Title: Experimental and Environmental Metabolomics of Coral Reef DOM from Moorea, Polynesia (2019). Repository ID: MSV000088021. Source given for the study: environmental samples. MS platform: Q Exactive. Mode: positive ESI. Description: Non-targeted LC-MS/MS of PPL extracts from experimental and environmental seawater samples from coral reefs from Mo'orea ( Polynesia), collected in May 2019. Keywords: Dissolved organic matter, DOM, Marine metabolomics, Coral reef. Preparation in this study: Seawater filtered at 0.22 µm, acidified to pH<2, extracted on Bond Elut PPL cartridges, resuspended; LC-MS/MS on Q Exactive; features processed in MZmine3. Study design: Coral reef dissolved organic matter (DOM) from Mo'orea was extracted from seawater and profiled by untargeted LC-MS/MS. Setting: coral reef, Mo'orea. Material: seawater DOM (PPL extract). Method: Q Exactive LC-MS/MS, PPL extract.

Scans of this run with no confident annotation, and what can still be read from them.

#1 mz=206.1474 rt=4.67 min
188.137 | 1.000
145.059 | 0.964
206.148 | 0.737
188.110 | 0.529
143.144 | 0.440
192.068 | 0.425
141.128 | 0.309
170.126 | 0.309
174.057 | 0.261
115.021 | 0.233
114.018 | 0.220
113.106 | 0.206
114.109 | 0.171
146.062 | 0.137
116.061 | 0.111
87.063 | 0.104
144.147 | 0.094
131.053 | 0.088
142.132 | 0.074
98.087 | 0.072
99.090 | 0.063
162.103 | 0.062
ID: Losses from the precursor: H2O to 188.137, 2 H2O to 170.126. Small ions: 143.144 C9H19O+.

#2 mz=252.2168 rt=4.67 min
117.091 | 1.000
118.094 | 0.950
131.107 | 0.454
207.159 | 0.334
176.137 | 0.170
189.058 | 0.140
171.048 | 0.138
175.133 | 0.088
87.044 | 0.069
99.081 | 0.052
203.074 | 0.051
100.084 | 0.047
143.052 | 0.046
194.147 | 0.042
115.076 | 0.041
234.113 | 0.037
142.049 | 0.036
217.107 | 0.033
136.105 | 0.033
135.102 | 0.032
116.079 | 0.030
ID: C12H30NO4+; most likely C12H26O4 as [M+NH4]+. No structure assigned. (p = 0.88).
Assigned peaks: 207.159: C10H23O4+ (loss of C2H7N); 175.133: C9H19O3+ (loss of C3H11NO); 131.107: C7H15O2+; 117.091: C6H13O2+; 115.076: C6H11O2+; 99.081: C6H11O+; 87.044: C4H7O2+

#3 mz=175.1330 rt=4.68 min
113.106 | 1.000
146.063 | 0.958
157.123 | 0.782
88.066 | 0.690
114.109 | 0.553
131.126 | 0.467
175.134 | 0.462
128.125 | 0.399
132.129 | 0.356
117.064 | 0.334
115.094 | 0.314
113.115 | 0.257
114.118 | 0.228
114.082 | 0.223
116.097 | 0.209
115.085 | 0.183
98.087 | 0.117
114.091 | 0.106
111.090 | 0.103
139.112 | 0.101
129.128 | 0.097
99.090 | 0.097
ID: C9H19O3+; most likely C9H18O3 as [M+H]+. No structure assigned. Some main peaks are unassigned, so the spectrum may be mixed.

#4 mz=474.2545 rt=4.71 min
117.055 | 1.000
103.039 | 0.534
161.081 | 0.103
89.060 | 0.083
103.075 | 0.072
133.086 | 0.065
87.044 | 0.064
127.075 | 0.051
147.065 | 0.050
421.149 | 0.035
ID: Likely COC(=O)COCCOCCOCCOCCOCCOCCOCCOCC(=O)O (C19H36O12, [M+NH4]+). (p = 0.71).
Ranked candidates for C19H36O12 [M+NH4]+: COC(=O)COCCOCCOCCOCCOCCOCCOCCOCC(=O)O (0.71); not listed (0.29)
Assigned peaks: 161.081: C7H13O4+ from *CCOCCOCC(=O)OC; 147.065: C6H11O4+; 133.086: C6H13O3+; 127.075: C7H11O2+; 117.055: C5H9O3+ from *CCOCC(=O)OC; 103.075: C5H11O2+; 103.039: C4H7O3+; 89.060: C4H9O2+; 87.044: C4H7O2+

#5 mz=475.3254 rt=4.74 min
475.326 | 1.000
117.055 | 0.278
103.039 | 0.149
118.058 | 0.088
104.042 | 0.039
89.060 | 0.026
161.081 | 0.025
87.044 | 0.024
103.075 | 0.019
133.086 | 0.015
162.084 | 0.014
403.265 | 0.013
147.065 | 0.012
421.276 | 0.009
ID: C24H44N4NaO4+; most likely C24H44N4O4 as [M+Na]+. No structure assigned. Another ion of the same compound would help confirm this. (p = 0.85).
Assigned peaks: 475.326: C24H44N4NaO4+ (precursor); 161.081: C7H13O4+; 147.065: C6H11O4+; 117.055: C5H9O3+; 103.075: C5H11O2+; 103.039: C4H7O3+; 87.044: C4H7O2+

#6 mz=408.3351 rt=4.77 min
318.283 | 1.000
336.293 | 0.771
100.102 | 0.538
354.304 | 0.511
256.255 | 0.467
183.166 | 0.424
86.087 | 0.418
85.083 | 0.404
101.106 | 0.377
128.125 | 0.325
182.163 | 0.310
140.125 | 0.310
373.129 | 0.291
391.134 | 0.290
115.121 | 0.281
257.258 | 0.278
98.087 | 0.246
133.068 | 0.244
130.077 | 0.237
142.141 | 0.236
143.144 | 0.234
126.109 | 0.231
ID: Losses from the precursor: 3 H2O to 354.304. Small ions: 143.144 C9H19O+.

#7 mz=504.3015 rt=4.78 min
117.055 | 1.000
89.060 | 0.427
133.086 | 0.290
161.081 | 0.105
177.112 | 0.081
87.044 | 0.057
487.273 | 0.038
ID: Likely COC(=O)COCCOCCOCCOCCOCCOCCOCCOCCOCCO (C21H42O12, [M+NH4]+). Class: Carboxylic acids and derivatives. (p = 0.78).
Ranked candidates for C21H42O12 [M+NH4]+: COC(=O)COCCOCCOCCOCCOCCOCCOCCOCCOCCO (0.78); not listed (0.22)
Assigned peaks: 177.112: C8H17O4+ from *CCOCCOCCOCCO; 161.081: C7H13O4+; 133.086: C6H13O3+ from *CCOCCOCCO; 117.055: C5H9O3+; 89.060: C4H9O2+ from *CCOCCO; 87.044: C4H7O2+

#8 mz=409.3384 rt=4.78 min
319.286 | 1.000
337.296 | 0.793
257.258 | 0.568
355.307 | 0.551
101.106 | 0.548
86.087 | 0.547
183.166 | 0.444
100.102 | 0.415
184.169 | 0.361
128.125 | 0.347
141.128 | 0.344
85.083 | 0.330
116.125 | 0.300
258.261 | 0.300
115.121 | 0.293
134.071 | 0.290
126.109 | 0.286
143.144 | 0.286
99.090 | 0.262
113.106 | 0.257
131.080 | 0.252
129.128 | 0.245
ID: Losses from the precursor: 3 H2O to 355.307. Small ions: 141.128 C9H17O+, 134.071 C7H8N3+, 129.128 C8H17O+.

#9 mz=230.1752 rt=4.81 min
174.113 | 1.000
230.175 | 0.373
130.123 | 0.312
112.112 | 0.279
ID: Likely Icaridin, CCC(C)OC(=O)N1CCCCC1CCO (C12H23NO3, [M+H]+). Class: Piperidines. (p = 0.81).
Ranked candidates for C12H23NO3 [M+H]+: Icaridin, CCC(C)OC(=O)N1CCCCC1CCO (0.81); not listed (0.19)
Assigned peaks: 230.175: C12H24NO3+ (precursor); 174.113: C8H16NO3+ from *OC(=O)N1CCCCC1CCO; 130.123: C7H16NO+ from *N1CCCCC1CCO; 112.112: C7H14N+

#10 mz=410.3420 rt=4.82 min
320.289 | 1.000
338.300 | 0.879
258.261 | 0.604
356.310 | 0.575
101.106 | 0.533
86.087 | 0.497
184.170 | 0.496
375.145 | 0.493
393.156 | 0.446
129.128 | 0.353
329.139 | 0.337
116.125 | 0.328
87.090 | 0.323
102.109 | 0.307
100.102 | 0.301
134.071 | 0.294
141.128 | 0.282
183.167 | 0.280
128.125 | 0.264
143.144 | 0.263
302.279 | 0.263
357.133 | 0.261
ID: Losses from the precursor: 3 H2O to 356.310. Small ions: 134.071 C7H8N3+, 129.128 C8H17O+.

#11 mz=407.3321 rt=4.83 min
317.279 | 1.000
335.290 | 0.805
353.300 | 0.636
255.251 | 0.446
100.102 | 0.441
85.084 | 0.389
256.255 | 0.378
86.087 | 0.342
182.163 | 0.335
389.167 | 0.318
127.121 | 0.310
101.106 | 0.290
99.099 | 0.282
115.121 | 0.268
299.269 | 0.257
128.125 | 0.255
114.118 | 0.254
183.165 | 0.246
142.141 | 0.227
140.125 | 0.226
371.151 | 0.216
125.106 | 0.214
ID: Losses from the precursor: 3 H2O to 353.300.

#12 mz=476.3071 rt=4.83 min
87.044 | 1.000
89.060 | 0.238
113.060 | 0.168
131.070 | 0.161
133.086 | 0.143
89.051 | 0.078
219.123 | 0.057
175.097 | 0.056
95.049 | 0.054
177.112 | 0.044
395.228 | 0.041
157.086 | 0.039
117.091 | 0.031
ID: Likely decaethylene glycol, OCCOCCOCCOCCOCCOCCOCCOCCOCCOCCO (C20H42O11, [M+NH4]+). (p = 0.73).
Ranked candidates for C20H42O11 [M+NH4]+: decaethylene glycol, OCCOCCOCCOCCOCCOCCOCCOCCOCCOCCO (0.73); COC(COCCOCCOCCOCCOCCOCCOCCOCCO)OC (0.03); not listed (0.24)
Assigned peaks: 395.228: C18H35O9+ (loss of C2H11NO2); 219.123: C10H19O5+; 177.112: C8H17O4+ from *CCOCCOCCOCCO; 175.097: C8H15O4+; 133.086: C6H13O3+ from *CCOCCOCCO; 131.070: C6H11O3+; 113.060: C6H9O2+; 95.049: C6H7O+; 89.060: C4H9O2+ from *CCOCCO; 87.044: C4H7O2+

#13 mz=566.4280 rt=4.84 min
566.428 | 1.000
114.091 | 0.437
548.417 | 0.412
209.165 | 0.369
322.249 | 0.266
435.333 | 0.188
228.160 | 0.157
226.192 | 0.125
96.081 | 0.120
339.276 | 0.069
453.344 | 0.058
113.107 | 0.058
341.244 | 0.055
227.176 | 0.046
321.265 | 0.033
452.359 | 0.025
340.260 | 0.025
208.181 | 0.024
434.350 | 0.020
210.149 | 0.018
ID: [M+H]+ of C30H55N5O5; best candidate, uncertain: O=C1CCCCCNC(=O)CCCCCNC(=O)CCCCCNC(=O)CCCCCNC(=O)CCCCCN1. (p = 0.58).
Ranked candidates for C30H55N5O5 [M+H]+: O=C1CCCCCNC(=O)CCCCCNC(=O)CCCCCNC(=O)CCCCCNC(=O)CCCCCN1 (0.58); not listed (0.42)
Assigned peaks: 566.428: C30H56N5O5+ (precursor); 548.417: C30H54N5O4+ (loss of H2O); 453.344: C24H45N4O4+; 452.359: C24H46N5O3+; 435.333: C24H43N4O3+; 434.350: C24H44N5O2+; 341.244: C18H33N2O4+; 340.260: C18H34N3O3+; 339.276: C18H35N4O2+; 322.249: C18H32N3O2+; 228.160: C12H22NO3+; 227.176: C12H23N2O2+; 226.192: C12H24N3O+; 210.149: C12H20NO2+; 209.165: C12H21N2O+; 208.181: C12H22N3+; 114.091: C6H12NO+; 113.107: C6H13N2+; 96.081: C6H10N+

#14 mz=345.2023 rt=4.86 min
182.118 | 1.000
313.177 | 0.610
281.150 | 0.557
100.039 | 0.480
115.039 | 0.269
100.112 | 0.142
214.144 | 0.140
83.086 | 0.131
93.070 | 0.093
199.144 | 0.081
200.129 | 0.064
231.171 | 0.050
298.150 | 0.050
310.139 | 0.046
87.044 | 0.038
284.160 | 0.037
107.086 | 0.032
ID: [M+H]+ of C16H28N2O6; best candidate, uncertain: COC(=O)CCC(=O)NCCCCCCNC(=O)CCC(=O)OC. (p = 0.70).
Ranked candidates for C16H28N2O6 [M+H]+: COC(=O)CCC(=O)NCCCCCCNC(=O)CCC(=O)OC (0.70); not listed (0.30)
Assigned peaks: 281.150: C14H21N2O4+ (loss of C2H8O2); 231.171: C11H23N2O3+; 214.144: C11H20NO3+; 200.129: C10H18NO3+; 199.144: C10H19N2O2+; 182.118: C10H16NO2+; 115.039: C5H7O3+; 100.112: C6H14N+; 100.039: C4H6NO2+; 93.070: C7H9+; 83.086: C6H11+

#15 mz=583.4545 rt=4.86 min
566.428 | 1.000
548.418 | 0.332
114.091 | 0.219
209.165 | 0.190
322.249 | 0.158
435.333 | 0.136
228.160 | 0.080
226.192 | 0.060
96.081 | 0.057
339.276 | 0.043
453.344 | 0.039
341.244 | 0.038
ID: C30H59N6O5+; most likely C30H55N5O5 as [M+NH4]+. No structure assigned. (p = 0.73).
Ranked candidates for C30H55N5O5 [M+NH4]+: O=C1CCCCCNC(=O)CCCCCNC(=O)CCCCCNC(=O)CCCCCNC(=O)CCCCCN1 (0.49); not listed (0.51)
Assigned peaks: 566.428: C30H56N5O5+ (loss of NH3); 548.418: C30H54N5O4+ (loss of H2O + NH3); 435.333: C24H43N4O3+; 339.276: C18H35N4O2+; 322.249: C18H32N3O2+; 228.160: C12H22NO3+; 226.192: C12H24N3O+; 209.165: C12H21N2O+; 114.091: C6H12NO+; 96.081: C6H10N+

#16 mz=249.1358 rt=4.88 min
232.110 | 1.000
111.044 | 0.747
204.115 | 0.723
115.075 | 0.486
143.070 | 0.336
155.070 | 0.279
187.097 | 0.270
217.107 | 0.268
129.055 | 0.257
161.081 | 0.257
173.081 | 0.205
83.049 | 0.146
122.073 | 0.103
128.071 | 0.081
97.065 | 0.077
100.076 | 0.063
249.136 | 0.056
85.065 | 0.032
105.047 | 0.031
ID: Tentative composition C11H22ClN2O2+. (p = 0.58).
Ranked candidates for C11H21ClN2O2 [M+H]+: NC(=O)CCCCC(=O)NCCCCCCl (in silico) (0.21); not listed (0.79)
Assigned peaks: 249.136: C11H22ClN2O2+ (precursor); 232.110: C11H19ClNO2+ (loss of NH3); 204.115: C10H19ClNO+ (loss of CH3NO); 128.071: C6H10NO2+; 122.073: C5H13ClN+; 115.075: C6H11O2+; 111.044: C6H7O2+; 100.076: C5H10NO+; 97.065: C6H9O+; 83.049: C5H7O+

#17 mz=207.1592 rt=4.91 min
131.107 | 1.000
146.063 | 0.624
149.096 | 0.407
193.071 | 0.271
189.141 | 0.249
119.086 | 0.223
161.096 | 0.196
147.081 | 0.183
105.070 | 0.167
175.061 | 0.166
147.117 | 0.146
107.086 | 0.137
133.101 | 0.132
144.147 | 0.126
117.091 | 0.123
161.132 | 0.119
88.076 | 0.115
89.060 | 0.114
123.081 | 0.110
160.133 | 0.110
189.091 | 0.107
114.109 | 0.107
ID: Tentative composition C10H23O4+. Some main peaks are unassigned, so the spectrum may be mixed.

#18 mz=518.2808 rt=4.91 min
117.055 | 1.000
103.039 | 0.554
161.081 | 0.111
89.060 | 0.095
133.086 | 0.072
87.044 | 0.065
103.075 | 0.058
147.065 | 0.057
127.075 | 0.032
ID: [M+NH4]+ of C21H40O13; best candidate, uncertain: COC(=O)COCCOCCOCCOCCOCCOCCOCCOCCOCC(=O)O. Class: Carboxylic acids and derivatives. (p = 0.67).
Ranked candidates for C21H40O13 [M+NH4]+: COC(=O)COCCOCCOCCOCCOCCOCCOCCOCCOCC(=O)O (0.67); not listed (0.33)
Assigned peaks: 161.081: C7H13O4+; 147.065: C6H11O4+; 133.086: C6H13O3+; 117.055: C5H9O3+; 103.075: C5H11O2+; 103.039: C4H7O3+; 89.060: C4H9O2+; 87.044: C4H7O2+

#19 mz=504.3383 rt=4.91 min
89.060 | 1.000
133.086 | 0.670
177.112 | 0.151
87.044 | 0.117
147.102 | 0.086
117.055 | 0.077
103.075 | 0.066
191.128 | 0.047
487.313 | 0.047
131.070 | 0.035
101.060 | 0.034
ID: [M+NH4]+ of C22H46O11; a weak lead is OCCOCCOCCOCCOCCCCOCCOCCOCCOCCOCCO or something close to it. Class: Organooxygen compounds. (p = 0.52).
Ranked candidates for C22H46O11 [M+NH4]+: CCOCCOCCOCCOCCOCCOCCOCCOCCOCCOCCO (0.30); OCCOCCOCCOCCOCCCCOCCOCCOCCOCCOCCO (0.03); not listed (0.67)
Assigned peaks: 487.313: C22H47O11+ (loss of NH3); 191.128: C9H19O4+; 177.112: C8H17O4+; 147.102: C7H15O3+; 133.086: C6H13O3+; 117.055: C5H9O3+; 103.075: C5H11O2+; 89.060: C4H9O2+; 87.044: C4H7O2+

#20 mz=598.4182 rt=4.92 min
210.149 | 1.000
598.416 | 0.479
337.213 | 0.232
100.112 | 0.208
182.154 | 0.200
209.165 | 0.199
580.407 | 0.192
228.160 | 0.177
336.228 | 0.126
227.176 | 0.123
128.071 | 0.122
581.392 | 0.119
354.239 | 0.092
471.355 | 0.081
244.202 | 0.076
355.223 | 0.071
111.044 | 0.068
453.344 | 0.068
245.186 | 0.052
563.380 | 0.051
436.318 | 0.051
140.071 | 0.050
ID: C30H56N5O7+; most likely C30H55N5O7 as [M+H]+. No structure assigned. (p = 0.89).
Assigned peaks: 598.416: C30H56N5O7+ (precursor); 581.392: C30H53N4O7+ (loss of NH3); 580.407: C30H54N5O6+ (loss of H2O); 563.380: C30H51N4O6+ (loss of H2O + NH3); 471.355: C24H47N4O5+; 453.344: C24H45N4O4+; 436.318: C24H42N3O4+; 355.223: C18H31N2O5+; 354.239: C18H32N3O4+; 337.213: C18H29N2O4+; 336.228: C18H30N3O3+; 245.186: C12H25N2O3+; 244.202: C12H26N3O2+; 228.160: C12H22NO3+; 227.176: C12H23N2O2+; 210.149: C12H20NO2+; 209.165: C12H21N2O+; 182.154: C11H20NO+; 140.071: C7H10NO2+; 128.071: C6H10NO2+; 111.044: C6H7O2+; 100.112: C6H14N+

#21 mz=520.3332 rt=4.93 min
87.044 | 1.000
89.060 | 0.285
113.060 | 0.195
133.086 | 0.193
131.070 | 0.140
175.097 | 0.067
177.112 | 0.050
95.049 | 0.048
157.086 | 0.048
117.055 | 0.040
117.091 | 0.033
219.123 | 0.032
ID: Likely undecaethylene glycol, OCCOCCOCCOCCOCCOCCOCCOCCOCCOCCOCCO (C22H46O12, [M+NH4]+). Class: Organooxygen compounds. (p = 0.71).
Ranked candidates for C22H46O12 [M+NH4]+: undecaethylene glycol, OCCOCCOCCOCCOCCOCCOCCOCCOCCOCCOCCO (0.71); not listed (0.29)
Assigned peaks: 177.112: C8H17O4+ from *CCOCCOCCOCCO; 175.097: C8H15O4+; 157.086: C8H13O3+; 133.086: C6H13O3+ from *CCOCCOCCO; 131.070: C6H11O3+; 113.060: C6H9O2+; 95.049: C6H7O+; 89.060: C4H9O2+ from *CCOCCO; 87.044: C4H7O2+

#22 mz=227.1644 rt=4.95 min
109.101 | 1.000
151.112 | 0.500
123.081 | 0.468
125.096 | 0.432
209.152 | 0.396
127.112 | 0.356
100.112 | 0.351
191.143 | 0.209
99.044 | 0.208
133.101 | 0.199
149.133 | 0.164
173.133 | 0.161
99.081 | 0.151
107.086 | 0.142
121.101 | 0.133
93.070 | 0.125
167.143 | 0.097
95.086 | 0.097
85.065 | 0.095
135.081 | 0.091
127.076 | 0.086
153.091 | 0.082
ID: C13H23O3+; most likely C13H22O3 as [M+H]+. No structure assigned. (p = 0.89).
Ranked candidates for C13H22O3 [M+H]+: 6,6-dimethyl-2,5,10-undecanetrione, CC(=O)CCCC(C)(C)C(=O)CCC(C)=O (0.19); not listed (0.81)
Assigned peaks: 191.143: C13H19O+ (loss of 2 H2O); 173.133: C13H17+ (loss of 3 H2O); 167.143: C11H19O+ (loss of C2H4O2); 153.091: C9H13O2+ (loss of C4H10O); 151.112: C10H15O+ (loss of C3H8O2); 149.133: C11H17+ (loss of C2H6O3); 133.101: C10H13+ (loss of C3H10O3); 127.112: C8H15O+; 127.076: C7H11O2+; 125.096: C8H13O+; 123.081: C8H11O+; 121.101: C9H13+; 109.101: C8H13+; 107.086: C8H11+; 99.081: C6H11O+; 99.044: C5H7O2+; 95.086: C7H11+; 93.070: C7H9+; 85.065: C5H9O+
